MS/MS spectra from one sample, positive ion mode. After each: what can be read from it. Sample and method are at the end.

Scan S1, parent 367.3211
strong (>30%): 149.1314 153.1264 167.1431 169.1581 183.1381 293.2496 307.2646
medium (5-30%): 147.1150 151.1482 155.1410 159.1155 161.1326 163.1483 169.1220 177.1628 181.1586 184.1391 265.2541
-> Tentative composition C23H43O3+. Confidence 0.69. Retention time: 5.5 min.
Annotated peaks: 151.1482 = C11H19+; 153.1264 = C10H17O+; 161.1326 = C12H17+; 163.1483 = C12H19+; 167.1431 = C11H19O+; 169.1220 = C10H17O2+ loss of C13H26O; 169.1581 = C11H21O+ loss of C12H22O2; 177.1628 = C13H21+ loss of C10H22O3; 181.1586 = C12H21O+ loss of C11H22O2; 183.1381 = C11H19O2+ loss of C12H24O

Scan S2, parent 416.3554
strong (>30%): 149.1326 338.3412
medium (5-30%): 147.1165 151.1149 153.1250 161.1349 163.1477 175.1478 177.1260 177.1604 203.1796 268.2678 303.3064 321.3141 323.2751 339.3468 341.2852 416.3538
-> Small ions: 163.1477 C12H19+, 147.1165 C11H15+. Retention time: 5.6 min.

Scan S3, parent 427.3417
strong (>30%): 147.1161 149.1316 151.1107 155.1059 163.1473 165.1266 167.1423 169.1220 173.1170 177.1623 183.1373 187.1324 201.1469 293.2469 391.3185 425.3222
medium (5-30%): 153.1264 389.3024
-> Tentative composition C25H47O5+. Confidence 0.65. Retention time: 5.5 min.
Annotated peaks: 147.1161 = C11H15+; 151.1107 = C10H15O+; 153.1264 = C10H17O+; 155.1059 = C9H15O2+; 163.1473 = C12H19+; 165.1266 = C11H17O+; 167.1423 = C11H19O+; 169.1220 = C10H17O2+; 173.1170 = C9H17O3+; 183.1373 = C11H19O2+; 187.1324 = C10H19O3+; 293.2469 = C19H33O2+ loss of C6H14O3; 391.3185 = C25H43O3+ loss of 2 H2O

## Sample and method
Acquired on: maXis
Preparation in this study: Chemically synthesized acyl ester mixtures; LC-MS/MS on Bruker maXis HD Q-ToF, Kinetex polar C18 column, water/acetonitrile with 0.1% formic acid gradient, positive mode.
Method: LC-MS/MS, maXis Q-ToF, positive mode
Material: synthetic acyl ester mixture with fatty acid C19:1
Run type: standard
Data set: Synthetic mixtures of acyl esters
MassIVE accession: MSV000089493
